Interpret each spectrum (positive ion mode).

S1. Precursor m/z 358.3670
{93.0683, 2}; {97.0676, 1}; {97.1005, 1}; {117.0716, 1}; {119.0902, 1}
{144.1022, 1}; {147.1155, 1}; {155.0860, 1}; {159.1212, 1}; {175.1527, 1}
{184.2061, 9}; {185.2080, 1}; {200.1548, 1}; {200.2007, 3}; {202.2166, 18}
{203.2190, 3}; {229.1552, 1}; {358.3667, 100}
Ion C22H48NO2+, likely [M]+ of C22H48NO2; structure open. This scan alone may not settle the call. Observed at 142 s.
Ranked candidates for C22H48NO2 [M]+: C[N+](C)(CCCCCCCCCCO)CCCCCCCCCCO (in silico): 0.12; other: 0.88
Peak formulas, by exact mass: 358.3667 = C22H48NO2+ precursor; 202.2166 = C12H28NO+; 200.2007 = C12H26NO+; 184.2061 = C12H26N+; 97.1005 = C7H13+

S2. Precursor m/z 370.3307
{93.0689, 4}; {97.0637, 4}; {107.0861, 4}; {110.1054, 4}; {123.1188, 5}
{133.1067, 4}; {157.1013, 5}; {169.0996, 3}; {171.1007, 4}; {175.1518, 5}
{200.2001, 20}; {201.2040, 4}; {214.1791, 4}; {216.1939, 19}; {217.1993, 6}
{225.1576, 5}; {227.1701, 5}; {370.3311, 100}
Best ion formula, uncertain: C22H44NO3+. Observed at 138 s.

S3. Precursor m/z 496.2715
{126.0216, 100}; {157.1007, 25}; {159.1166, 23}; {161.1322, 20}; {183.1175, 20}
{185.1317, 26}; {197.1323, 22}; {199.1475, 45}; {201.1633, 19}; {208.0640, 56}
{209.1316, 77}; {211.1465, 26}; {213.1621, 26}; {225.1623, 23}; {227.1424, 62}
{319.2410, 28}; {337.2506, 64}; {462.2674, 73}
Likely CC(CCC(=O)NCCS(=O)(=O)O)C1CCC2C3C(O)CC4CC(O)CCC4(C)C3CC(=O)C12C or a close isomer (C26H43NO7S, [M+H-H2O]+). Observed at 133 s.
Peak formulas, by exact mass: 337.2506 = C24H33O+; 319.2410 = C24H31+; 227.1424 = C16H19O+; 225.1623 = C17H21+; 209.1316 = C16H17+; 208.0640 = C7H14NO4S+; 201.1633 = C15H21+; 199.1475 = C15H19+; 197.1323 = C15H17+; 185.1317 = C14H17+; 183.1175 = C14H15+; 161.1322 = C12H17+; 159.1166 = C12H15+; 157.1007 = C12H13+; 126.0216 = C2H8NO3S+

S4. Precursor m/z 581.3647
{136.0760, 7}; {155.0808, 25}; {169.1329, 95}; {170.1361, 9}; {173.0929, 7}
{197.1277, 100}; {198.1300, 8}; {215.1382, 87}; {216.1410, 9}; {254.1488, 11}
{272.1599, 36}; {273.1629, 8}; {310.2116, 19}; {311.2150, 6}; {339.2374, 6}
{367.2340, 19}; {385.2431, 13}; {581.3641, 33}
[M+H]+ of C28H48N6O7; a weak lead is CC(C)CC(NC(=O)C(NC(=O)C1CCCN1)C(C)C)C(=O)NCC(=O)N1CCCC1C(=O)NC(C(=O)O)C(C)C or something close to it. Class: Polypeptides. Observed at 120 s.
Ranked candidates for C28H48N6O7 [M+H]+: CC(C)CC(NC(=O)C(NC(=O)C1CCCN1)C(C)C)C(=O)NCC(=O)N1CCCC1C(=O)NC(C(=O)O)C(C)C: 0.19; other: 0.81
Peak formulas, by exact mass: 581.3641 = C28H49N6O7+ precursor; 385.2431 = C18H33N4O5+; 367.2340 = C18H31N4O4+; 310.2116 = C16H28N3O3+; 272.1599 = C12H22N3O4+; 254.1488 = C12H20N3O3+; 215.1382 = C10H19N2O3+; 197.1277 = C10H17N2O2+; 173.0929 = C7H13N2O3+; 169.1329 = C9H17N2O+; 155.0808 = C7H11N2O2+; 136.0760 = C8H10NO+

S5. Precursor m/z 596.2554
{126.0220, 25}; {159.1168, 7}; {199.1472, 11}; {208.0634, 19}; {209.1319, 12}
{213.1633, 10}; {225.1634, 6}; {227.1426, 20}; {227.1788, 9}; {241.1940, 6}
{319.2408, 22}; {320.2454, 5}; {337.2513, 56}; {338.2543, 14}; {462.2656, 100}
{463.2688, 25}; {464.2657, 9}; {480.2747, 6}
[M+H]+ of C26H45NO10S2; a weak lead is 3-Sulfocholyltaurine, CC(CCC(=O)NCCS(=O)(=O)O)C1CCC2C3C(O)CC4CC(OS(=O)(=O)O)CCC4(C)C3CC(O)C12C or something close to it. Class: Steroids and steroid derivatives. Observed at 126 s.
Ranked candidates for C26H45NO10S2 [M+H]+: 3-Sulfocholyltaurine, CC(CCC(=O)NCCS(=O)(=O)O)C1CCC2C3C(O)CC4CC(OS(=O)(=O)O)CCC4(C)C3CC(O)C12C: 0.40; CC(CCC(=O)NCCS(=O)(=O)O)C1CCC2C3C(OS(=O)(=O)O)CC4CC(O)CCC4(C)C3CC(O)C12C: 0.13; CC(CCC(=O)NCCS(=O)(=O)O)C1CCC2C3C(OS(=O)(=O)O)C(O)C4CC(O)CCC4(C)C3CCC12C: 0.06; other: 0.41
Peak formulas, by exact mass: 337.2513 = C24H33O+; 319.2408 = C24H31+; 241.1940 = C18H25+; 227.1788 = C17H23+; 227.1426 = C16H19O+; 225.1634 = C17H21+; 213.1633 = C16H21+; 209.1319 = C16H17+; 208.0634 = C7H14NO4S+; 199.1472 = C15H19+; 159.1168 = C12H15+; 126.0220 = C2H8NO3S+

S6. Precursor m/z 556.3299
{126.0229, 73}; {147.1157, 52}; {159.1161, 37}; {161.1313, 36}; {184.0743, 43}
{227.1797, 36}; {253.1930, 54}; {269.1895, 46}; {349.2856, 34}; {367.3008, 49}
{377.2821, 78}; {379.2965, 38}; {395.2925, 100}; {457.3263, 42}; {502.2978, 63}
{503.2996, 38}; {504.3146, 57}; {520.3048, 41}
Neutral losses: 3 H2O to 502.2978. Small ions: 159.1161 C12H15+. Observed at 139 s.

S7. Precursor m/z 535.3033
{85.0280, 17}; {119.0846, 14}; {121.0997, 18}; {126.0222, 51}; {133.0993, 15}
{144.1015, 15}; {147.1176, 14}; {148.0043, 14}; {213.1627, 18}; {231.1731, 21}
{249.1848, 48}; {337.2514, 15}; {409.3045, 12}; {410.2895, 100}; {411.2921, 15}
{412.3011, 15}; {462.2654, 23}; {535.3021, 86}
Ion C25H47N2O8S+, likely [M+H]+ of C25H46N2O8S; structure open. Observed at 137 s.
Ranked candidates for C25H46N2O8S [M+H]+: C[N+](C)(C)CC(CC(=O)[O-])OC(=O)CCCCCCCC=CCCCCCC(=O)NCCS(=O)(=O)O (in silico): 0.21; other: 0.79
Peak formulas, by exact mass: 535.3021 = C25H47N2O8S+ precursor; 410.2895 = C23H40NO5+; 409.3045 = C23H41N2O4+; 249.1848 = C16H25O2+; 231.1731 = C16H23O+; 213.1627 = C16H21+; 147.1176 = C11H15+; 144.1015 = C7H14NO2+; 126.0222 = C2H8NO3S+; 119.0846 = C9H11+; 85.0280 = C4H5O2+

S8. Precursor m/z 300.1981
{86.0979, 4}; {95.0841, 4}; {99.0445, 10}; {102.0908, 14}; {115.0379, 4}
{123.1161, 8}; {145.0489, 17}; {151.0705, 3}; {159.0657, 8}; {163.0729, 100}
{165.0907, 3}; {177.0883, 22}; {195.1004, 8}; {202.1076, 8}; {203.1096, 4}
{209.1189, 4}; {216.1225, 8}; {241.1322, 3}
Small ions: 123.1161 C9H15+, 99.0445 C5H7O2+. Observed at 118 s.

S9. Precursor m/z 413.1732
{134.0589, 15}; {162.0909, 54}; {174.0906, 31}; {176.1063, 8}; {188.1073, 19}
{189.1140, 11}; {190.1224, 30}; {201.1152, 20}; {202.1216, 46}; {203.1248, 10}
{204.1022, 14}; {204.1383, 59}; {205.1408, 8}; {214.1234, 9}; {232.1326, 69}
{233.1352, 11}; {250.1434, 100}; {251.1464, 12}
Best ion formula, uncertain: C19H29N2O6S+. This scan alone may not settle the call. Observed at 117 s.
Peak formulas, by exact mass: 250.1434 = C14H20NO3+; 232.1326 = C14H18NO2+; 214.1234 = C14H16NO+; 204.1383 = C13H18NO+; 204.1022 = C12H14NO2+; 202.1216 = C13H16NO+; 201.1152 = C13H15NO+•; 190.1224 = C12H16NO+; 189.1140 = C12H15NO+•; 188.1073 = C12H14NO+; 176.1063 = C11H14NO+; 174.0906 = C11H12NO+; 162.0909 = C10H12NO+; 134.0589 = C8H8NO+

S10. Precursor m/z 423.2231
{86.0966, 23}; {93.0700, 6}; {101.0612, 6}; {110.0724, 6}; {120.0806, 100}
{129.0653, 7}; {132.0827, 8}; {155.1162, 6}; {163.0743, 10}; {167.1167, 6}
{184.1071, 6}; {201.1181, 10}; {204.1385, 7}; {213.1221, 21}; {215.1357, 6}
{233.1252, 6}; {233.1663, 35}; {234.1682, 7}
Ion C20H31N4O6+, likely [M+H]+ of C20H30N4O6; structure open. Observed at 106 s.
Peak formulas, by exact mass: 213.1221 = C10H17N2O3+; 204.1385 = C13H18NO+; 184.1071 = C8H14N3O2+; 163.0743 = C10H11O2+; 129.0653 = C5H9N2O2+; 120.0806 = C8H10N+; 93.0700 = C7H9+; 86.0966 = C5H12N+

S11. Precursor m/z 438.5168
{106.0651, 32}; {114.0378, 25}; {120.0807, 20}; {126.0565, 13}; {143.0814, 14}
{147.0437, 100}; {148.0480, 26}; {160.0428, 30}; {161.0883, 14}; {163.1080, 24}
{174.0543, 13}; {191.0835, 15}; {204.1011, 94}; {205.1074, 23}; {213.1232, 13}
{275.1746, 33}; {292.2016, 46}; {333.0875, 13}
Small ions: 143.0814 C6H11N2O2+, 120.0807 C8H10N+, 106.0651 C7H8N+. Commonly read as 120.0807 (phenylalanine immonium), though other structures fit. Observed at 116 s.

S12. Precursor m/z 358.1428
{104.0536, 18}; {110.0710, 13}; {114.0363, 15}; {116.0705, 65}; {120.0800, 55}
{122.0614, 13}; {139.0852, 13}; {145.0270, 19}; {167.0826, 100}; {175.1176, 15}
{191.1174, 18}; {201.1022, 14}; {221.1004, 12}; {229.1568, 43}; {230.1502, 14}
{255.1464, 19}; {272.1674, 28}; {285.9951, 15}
Ion C15H24N3O5S+, likely [M+H]+ of C15H23N3O5S; structure open. This scan alone may not settle the call. Observed at 113 s.
Peak formulas, by exact mass: 255.1464 = C13H21NO4+•; 230.1502 = C10H20N3O3+; 229.1568 = C14H19N3+•; 201.1022 = C12H13N2O+; 191.1174 = C11H15N2O+; 120.0800 = C8H10N+; 116.0705 = C5H10NO2+; 114.0363 = C5H8NS+; 110.0710 = C5H8N3+; 104.0536 = C4H10NS+

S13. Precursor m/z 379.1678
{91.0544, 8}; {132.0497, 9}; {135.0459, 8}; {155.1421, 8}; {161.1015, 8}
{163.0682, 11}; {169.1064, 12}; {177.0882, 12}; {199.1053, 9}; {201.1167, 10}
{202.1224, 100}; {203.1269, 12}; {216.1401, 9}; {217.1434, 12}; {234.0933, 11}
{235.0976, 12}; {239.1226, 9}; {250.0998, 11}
Best ion formula, uncertain: C19H27N2O4S+. Observed at 138 s.
Peak formulas, by exact mass: 250.0998 = C17H14O2+•; 235.0976 = C13H15O4+; 234.0933 = C13H16NOS+; 217.1434 = C11H21O4+; 202.1224 = C13H16NO+; 155.1421 = C10H19O+; 91.0544 = C7H7+

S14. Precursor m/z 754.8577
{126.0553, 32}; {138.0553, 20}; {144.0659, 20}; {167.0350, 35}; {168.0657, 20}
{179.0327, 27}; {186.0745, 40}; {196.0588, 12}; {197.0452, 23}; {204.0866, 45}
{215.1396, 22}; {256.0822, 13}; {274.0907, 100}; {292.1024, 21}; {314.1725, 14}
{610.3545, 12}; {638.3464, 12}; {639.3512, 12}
Small ions: 168.0657 C8H10NO3+, 144.0659 C6H10NO3+, 138.0553 C7H8NO2+, 126.0553 C6H8NO2+. Observed at 107 s.

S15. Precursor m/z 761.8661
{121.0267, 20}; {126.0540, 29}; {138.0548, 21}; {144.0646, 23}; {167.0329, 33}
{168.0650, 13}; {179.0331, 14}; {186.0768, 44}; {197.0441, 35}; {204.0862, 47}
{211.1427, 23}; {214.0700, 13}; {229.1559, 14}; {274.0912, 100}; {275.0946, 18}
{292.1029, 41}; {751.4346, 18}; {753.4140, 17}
Small ions: 144.0646 C6H10NO3+. Observed at 110 s.

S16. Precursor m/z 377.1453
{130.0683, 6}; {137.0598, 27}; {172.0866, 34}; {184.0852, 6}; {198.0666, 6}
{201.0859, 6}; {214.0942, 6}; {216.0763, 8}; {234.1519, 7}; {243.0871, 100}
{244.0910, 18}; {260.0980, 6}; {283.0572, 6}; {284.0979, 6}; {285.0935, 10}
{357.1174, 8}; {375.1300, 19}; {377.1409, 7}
[M+H]+ of C17H20N4O6; best candidate, uncertain: Riboflavin, Cc1cc2nc3c(=O)[nH]c(=O)nc-3n(CC(O)C(O)C(O)CO)c2cc1C. Class: Pteridines and derivatives. Observed at 114 s.
Ranked candidates for C17H20N4O6 [M+H]+: Riboflavin, Cc1cc2nc3c(=O)[nH]c(=O)nc-3n(CC(O)C(O)C(O)CO)c2cc1C: 0.58; Cc1ccc2c(nc3c(=O)[nH]c(=O)nc-3n2CC(O)C(O)C(O)CO)c1C: 0.08; Cc1cc2nc3[nH]c(=O)n(CC(O)C(O)C(O)CO)c(=O)c3nc2cc1C: 0.04; Cc1cc2nc3c(=O)n(O)c(=O)nc-3n(CC(O)C(O)CCO)c2cc1C (in silico): 0.03; other: 0.27
Peak formulas, by exact mass: 377.1409 = C17H21N4O6+ precursor; 216.0763 = C11H10N3O2+; 201.0859 = C8H13N2O4+; 198.0666 = C11H8N3O+; 172.0866 = C10H10N3+; 137.0598 = C8H9O2+

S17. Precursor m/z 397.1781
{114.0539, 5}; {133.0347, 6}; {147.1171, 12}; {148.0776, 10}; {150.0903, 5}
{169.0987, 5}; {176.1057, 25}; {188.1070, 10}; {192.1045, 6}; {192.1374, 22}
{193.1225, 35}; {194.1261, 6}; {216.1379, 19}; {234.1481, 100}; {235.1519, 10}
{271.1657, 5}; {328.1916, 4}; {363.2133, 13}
Ion C19H29N2O5S+, likely [M+H]+ of C19H28N2O5S; structure open. Observed at 121 s.
Peak formulas, by exact mass: 271.1657 = C13H23N2O4+; 234.1481 = C14H20NO2+; 216.1379 = C14H18NO+; 193.1225 = C12H17O2+; 192.1374 = C12H18NO+; 192.1045 = C8H18NO2S+; 188.1070 = C12H14NO+; 150.0903 = C9H12NO+; 147.1171 = C11H15+; 114.0539 = C5H8NO2+

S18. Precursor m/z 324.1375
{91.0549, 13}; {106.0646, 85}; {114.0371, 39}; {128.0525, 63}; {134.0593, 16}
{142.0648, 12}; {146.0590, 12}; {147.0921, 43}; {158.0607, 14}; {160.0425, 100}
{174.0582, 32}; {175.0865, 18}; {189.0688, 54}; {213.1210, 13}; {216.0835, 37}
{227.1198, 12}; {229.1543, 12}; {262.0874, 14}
[M+H]+ of C15H21N3O3S, probably CC1(C)SC(CNC(=O)C(N)c2ccccc2)NC1C(=O)O. Observed at 105 s.
Ranked candidates for C15H21N3O3S [M+H]+: CC1(C)SC(CNC(=O)C(N)c2ccccc2)NC1C(=O)O: 0.76; other: 0.24
Peak formulas, by exact mass: 227.1198 = C11H19N2OS+ (C4H3NO2 lost); 216.0835 = C13H14NS+; 189.0688 = C7H13N2O2S+ (*NCC1NC(C(=O)O)C(C)(C)S1); 175.0865 = C10H11N2O+; 174.0582 = C7H12NO2S+ (*CC1NC(C(=O)O)C(C)(C)S1); 160.0425 = C6H10NO2S+ (*C1NC(C(=O)O)C(C)(C)S1); 158.0607 = C10H8NO+; 147.0921 = C9H11N2+; 146.0590 = C9H8NO+; 142.0648 = C10H8N+; 134.0593 = C8H8NO+ (*C(=O)C(N)c1ccccc1); 128.0525 = C6H10NS+; 114.0371 = C5H8NS+; 106.0646 = C7H8N+ (*C(N)c1ccccc1); 91.0549 = C7H7+ benzyl/tropylium

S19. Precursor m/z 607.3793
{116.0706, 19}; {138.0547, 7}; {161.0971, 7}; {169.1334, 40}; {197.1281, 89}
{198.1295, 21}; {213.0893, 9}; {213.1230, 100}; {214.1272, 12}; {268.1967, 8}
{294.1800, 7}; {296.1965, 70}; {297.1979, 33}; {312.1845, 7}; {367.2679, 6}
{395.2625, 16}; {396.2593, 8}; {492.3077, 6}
[M+H]+ of C30H50N6O7; a weak lead is CC(C)C(NC(=O)C1CCCN1)C(=O)NC(C(=O)NC(C(=O)N1CCCC1C(=O)N1CCCC1C(=O)O)C(C)C)C(C)C or something close to it. Class: Polypeptides. Observed at 115 s.
Ranked candidates for C30H50N6O7 [M+H]+: CC(C)C(NC(=O)C1CCCN1)C(=O)NC(C(=O)NC(C(=O)N1CCCC1C(=O)N1CCCC1C(=O)O)C(C)C)C(C)C: 0.60; CC(C)C(N)C(=O)N1CCCC1C(=O)NC(C(=O)NC(C(=O)N1CCCC1C(=O)N1CCCC1C(=O)O)C(C)C)C(C)C (in silico): 0.04; other: 0.36
Peak formulas, by exact mass: 492.3077 = C26H42N3O6+; 396.2593 = C19H34N5O4+; 296.1965 = C15H26N3O3+; 294.1800 = C15H24N3O3+; 268.1967 = C9H26N5O4+; 213.1230 = C10H17N2O3+; 197.1281 = C10H17N2O2+; 169.1334 = C9H17N2O+; 138.0547 = C7H8NO2+; 116.0706 = C5H10NO2+

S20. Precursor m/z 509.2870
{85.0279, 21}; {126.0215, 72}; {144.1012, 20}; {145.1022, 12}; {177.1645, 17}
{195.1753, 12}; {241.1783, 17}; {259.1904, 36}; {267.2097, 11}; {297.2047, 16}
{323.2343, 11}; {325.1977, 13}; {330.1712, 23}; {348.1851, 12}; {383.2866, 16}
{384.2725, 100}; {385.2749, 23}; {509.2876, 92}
Ion C23H45N2O8S+, likely [M+H]+ of C23H44N2O8S; structure open. Observed at 131 s.
Ranked candidates for C23H44N2O8S [M+H]+: C[N+](C)(C)CC(CC(=O)[O-])OC(=O)CCCCCCCCCCCCC(=O)NCCS(=O)(=O)O (in silico): 0.22; other: 0.78
Peak formulas, by exact mass: 509.2876 = C23H45N2O8S+ precursor; 384.2725 = C21H38NO5+; 348.1851 = C16H30NO5S+; 330.1712 = C16H28NO4S+; 325.1977 = C13H29N2O7+; 297.2047 = C17H29O4+; 267.2097 = C20H27+; 259.1904 = C14H27O4+; 241.1783 = C14H25O3+; 195.1753 = C13H23O+; 177.1645 = C13H21+; 144.1012 = C7H14NO2+; 126.0215 = C2H8NO3S+; 85.0279 = C4H5O2+

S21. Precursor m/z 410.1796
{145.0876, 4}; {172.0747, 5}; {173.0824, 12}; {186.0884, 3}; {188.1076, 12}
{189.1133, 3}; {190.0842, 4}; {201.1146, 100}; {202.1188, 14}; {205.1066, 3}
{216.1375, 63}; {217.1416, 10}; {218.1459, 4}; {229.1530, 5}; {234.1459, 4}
Best ion formula, uncertain: C20H28NO8+. This scan alone may not settle the call. Observed at 121 s.
Peak formulas, by exact mass: 216.1375 = C14H18NO+; 201.1146 = C13H15NO+•; 188.1076 = C12H14NO+; 173.0824 = C11H11NO+•; 172.0747 = C11H10NO+

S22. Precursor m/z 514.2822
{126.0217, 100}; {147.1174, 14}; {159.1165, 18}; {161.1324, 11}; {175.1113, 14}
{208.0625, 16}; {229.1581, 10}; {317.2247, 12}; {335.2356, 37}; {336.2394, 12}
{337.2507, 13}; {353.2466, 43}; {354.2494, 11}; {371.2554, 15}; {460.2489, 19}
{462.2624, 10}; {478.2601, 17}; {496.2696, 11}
[M+H]+ of C26H43NO7S; best candidate, uncertain: 7-oxo-taurodeoxycholate, CC(CCC(=O)NCCS(=O)(=O)O)C1CCC2C3C(=O)CC4CC(O)CCC4(C)C3CC(O)C12C. Class: Steroids and steroid derivatives. Observed at 130 s.
Ranked candidates for C26H43NO7S [M+H]+: 7-oxo-taurodeoxycholate, CC(CCC(=O)NCCS(=O)(=O)O)C1CCC2C3C(=O)CC4CC(O)CCC4(C)C3CC(O)C12C: 0.65; other: 0.35
Peak formulas, by exact mass: 496.2696 = C26H42NO6S+ (H2O lost); 478.2601 = C26H40NO5S+ (2 H2O lost); 353.2466 = C24H33O2+; 337.2507 = C24H33O+; 335.2356 = C24H31O+; 317.2247 = C24H29+; 229.1581 = C16H21O+; 208.0625 = C7H14NO4S+; 175.1113 = C12H15O+; 161.1324 = C12H17+; 159.1165 = C12H15+; 147.1174 = C11H15+; 126.0217 = C2H8NO3S+

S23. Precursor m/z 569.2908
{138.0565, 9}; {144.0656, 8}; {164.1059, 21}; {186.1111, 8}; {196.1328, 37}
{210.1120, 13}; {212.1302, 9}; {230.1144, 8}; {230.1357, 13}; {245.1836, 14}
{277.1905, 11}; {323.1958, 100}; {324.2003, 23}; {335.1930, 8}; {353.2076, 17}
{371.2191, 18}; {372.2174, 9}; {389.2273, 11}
Neutral losses: C6H12O6 to 389.2273. Small ions: 144.0656 C6H10NO3+. Observed at 108 s.

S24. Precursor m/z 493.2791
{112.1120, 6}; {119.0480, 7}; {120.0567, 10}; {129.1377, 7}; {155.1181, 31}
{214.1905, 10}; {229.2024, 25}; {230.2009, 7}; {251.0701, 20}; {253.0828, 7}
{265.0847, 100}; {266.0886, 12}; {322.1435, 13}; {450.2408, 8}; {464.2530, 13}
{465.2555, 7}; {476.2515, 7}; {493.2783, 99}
[M+H]+ of C28H36N4O4; a weak lead is O=C1CC2NCCCNCCCCN(CCCN1)C(=O)C1c3c(cccc32)OC1c1ccc(O)cc1 or something close to it. Observed at 117 s.
Ranked candidates for C28H36N4O4 [M+H]+: O=C1C2c3cc(ccc3OC2c2ccc(O)cc2)C2CC(O)=NCCCN1CCCCNCCCN2: 0.27; O=C1CC2NCCCNCCCCN(CCCN1)C(=O)C=Cc1ccc(O)c(c1)Oc1ccc2cc1: 0.15; O=C1CC2NCCCNCCCCN(CCCN1)C(=O)C1c3c(cccc32)OC1c1ccc(O)cc1: 0.14; other: 0.44
Peak formulas, by exact mass: 493.2783 = C28H37N4O4+ precursor; 476.2515 = C28H34N3O4+ (NH3 lost); 464.2530 = C27H34N3O4+ (CH3N lost); 450.2408 = C26H32N3O4+ (C2H5N lost); 322.1435 = C20H20NO3+; 265.0847 = C17H13O3+; 251.0701 = C16H11O3+; 229.2024 = C11H25N4O+; 214.1905 = C11H24N3O+; 155.1181 = C8H15N2O+; 129.1377 = C7H17N2+; 120.0567 = C8H8O+•; 112.1120 = C7H14N+

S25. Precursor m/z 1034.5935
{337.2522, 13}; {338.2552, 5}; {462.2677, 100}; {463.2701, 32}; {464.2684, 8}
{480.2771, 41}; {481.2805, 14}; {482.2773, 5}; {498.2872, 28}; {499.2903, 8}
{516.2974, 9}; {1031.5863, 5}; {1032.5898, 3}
Ion C46H92N5O16S2+, likely [2M+NH4]+ of C23H44N2O8S; structure open. Another ion of the same compound would help confirm this. Observed at 134 s.

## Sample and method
Organism or sample type: Mus musculus
Instrument: impact
This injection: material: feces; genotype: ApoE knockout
Data set: ApoE-Knockout Mice Hypoxia Antibiotics
